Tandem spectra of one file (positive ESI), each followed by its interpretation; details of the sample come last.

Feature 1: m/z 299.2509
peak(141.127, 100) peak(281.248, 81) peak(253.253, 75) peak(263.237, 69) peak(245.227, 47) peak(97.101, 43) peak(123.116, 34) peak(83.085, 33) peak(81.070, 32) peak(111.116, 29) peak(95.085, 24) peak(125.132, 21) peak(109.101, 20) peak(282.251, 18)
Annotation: Small ions: 125.132 C9H17+, 123.116 C9H15+, 111.116 C8H15+, 109.101 C8H13+, 97.101 C7H13+, 95.085 C7H11+, 83.085 C6H11+, 81.070 C6H9+. No formula scored well. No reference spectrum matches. Observed at 6.7 min.

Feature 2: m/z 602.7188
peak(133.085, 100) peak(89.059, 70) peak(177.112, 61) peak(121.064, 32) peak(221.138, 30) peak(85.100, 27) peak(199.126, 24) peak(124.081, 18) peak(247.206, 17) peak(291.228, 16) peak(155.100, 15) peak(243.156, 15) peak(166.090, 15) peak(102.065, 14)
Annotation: Small ions: 89.059 C4H9O2+. Possible markers: 89.059 (polyethylene glycol unit). No formula scored well. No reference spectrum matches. Observed at 6.2 min.

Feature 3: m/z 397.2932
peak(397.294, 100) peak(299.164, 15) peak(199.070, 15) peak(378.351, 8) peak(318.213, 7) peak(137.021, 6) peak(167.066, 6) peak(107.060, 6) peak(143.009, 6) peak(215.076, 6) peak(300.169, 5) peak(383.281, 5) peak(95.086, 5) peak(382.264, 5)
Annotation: Small ions: 107.060 C6H7N2+, 95.086 C7H11+. No formula scored well. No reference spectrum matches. Observed at 6.2 min.

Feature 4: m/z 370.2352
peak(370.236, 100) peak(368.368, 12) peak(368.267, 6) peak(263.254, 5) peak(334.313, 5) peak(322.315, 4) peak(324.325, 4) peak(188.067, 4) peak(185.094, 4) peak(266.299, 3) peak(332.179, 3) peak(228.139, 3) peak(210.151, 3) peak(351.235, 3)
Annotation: Composition C21H33NNaO3+; not identified further. Another ion of the same compound would help confirm this. Observed at 6.5 min.

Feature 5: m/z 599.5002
peak(300.253, 100) [C17H34NO3+] peak(118.085, 33) [C5H12NO2+] peak(282.280, 26) peak(301.256, 26) peak(300.292, 23) peak(133.085, 14) peak(302.306, 11) peak(89.058, 10) peak(283.284, 8) peak(596.015, 7) peak(177.111, 7) peak(254.251, 7) peak(596.356, 6) peak(221.138, 5)
Annotation: Tentative composition C34H67N2O6+. The call may need more than this one scan. Observed at 6.2 min.

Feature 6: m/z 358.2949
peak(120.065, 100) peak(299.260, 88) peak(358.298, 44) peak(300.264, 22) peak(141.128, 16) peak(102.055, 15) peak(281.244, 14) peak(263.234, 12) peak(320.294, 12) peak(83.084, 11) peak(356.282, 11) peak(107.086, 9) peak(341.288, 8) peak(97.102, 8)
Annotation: Composition C20H40NO4+; not identified further. Observed at 6.7 min.

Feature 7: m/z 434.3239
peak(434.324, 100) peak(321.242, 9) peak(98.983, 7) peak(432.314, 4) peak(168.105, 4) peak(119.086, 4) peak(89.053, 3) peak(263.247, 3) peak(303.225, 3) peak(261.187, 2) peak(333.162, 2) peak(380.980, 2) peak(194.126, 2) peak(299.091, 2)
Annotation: Composition C24H45NNaO4+; not identified further. Another ion of the same compound would help confirm this. Observed at 6.8 min.

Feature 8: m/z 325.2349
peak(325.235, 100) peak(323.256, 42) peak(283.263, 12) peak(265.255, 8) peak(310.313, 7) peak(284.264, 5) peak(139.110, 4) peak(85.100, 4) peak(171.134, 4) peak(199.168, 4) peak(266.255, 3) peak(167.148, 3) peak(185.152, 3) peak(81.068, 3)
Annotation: Composition C17H34NaO4+; not identified further. Another ion of the same compound would help confirm this. Observed at 6.6 min.

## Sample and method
Organism or sample type: Homo sapiens
Acquired on: maXis
Study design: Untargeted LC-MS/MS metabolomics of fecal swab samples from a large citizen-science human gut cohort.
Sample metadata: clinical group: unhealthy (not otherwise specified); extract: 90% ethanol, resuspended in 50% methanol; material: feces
Title: AmericanGut3K dataset
